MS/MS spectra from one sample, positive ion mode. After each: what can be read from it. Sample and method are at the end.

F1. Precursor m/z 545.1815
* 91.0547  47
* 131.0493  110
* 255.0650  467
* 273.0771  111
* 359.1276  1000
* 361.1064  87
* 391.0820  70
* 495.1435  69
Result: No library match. Ranked ion formulas (unconfirmed): C31H29O9+ 0.69. Assuming C31H29O9+: fragments: 495.1435 C30H23O7+, 391.0820 C22H15O7+, 359.1276 C23H19O4+, 273.0771 C15H13O5+, 255.0650 C15H11O4+, 131.0493 C9H7O+. Elutes at 5.7 min.

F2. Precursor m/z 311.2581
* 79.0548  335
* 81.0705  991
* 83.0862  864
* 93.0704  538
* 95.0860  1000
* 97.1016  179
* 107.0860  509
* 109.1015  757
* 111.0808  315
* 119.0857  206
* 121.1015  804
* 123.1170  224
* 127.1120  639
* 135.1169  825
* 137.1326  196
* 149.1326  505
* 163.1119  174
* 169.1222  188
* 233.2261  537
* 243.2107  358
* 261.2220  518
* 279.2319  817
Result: Composition C19H35O3+; not identified further. Confidence 1.00. Elutes at 5.8 min.

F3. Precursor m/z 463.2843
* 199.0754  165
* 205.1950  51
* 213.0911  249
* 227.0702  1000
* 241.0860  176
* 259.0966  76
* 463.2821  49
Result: Ion formula probably C30H39O4+. This scan alone may not settle the call. Confidence 0.71. Elutes at 8.1 min.

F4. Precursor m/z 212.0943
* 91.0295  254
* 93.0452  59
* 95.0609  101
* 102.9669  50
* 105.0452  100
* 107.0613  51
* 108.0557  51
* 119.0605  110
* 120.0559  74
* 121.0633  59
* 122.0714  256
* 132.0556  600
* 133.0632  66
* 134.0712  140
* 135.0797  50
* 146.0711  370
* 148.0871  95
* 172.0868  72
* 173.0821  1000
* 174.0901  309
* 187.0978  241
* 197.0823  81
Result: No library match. Formula: undetermined. Fragments with one fitting formula: 134.0712 C7H8N3+, 132.0556 C7H6N3+, 122.0714 C6H8N3+, 119.0605 C7H7N2+, 91.0295 C5H3N2+. Elutes at 12.0 min.

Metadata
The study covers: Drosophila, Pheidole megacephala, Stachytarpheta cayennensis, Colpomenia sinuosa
Acquired on: Q Exactive
Extract: methanol-water (7:3)
Latitude and longitude as deposited: 21.62 N, 158.01 W
Method: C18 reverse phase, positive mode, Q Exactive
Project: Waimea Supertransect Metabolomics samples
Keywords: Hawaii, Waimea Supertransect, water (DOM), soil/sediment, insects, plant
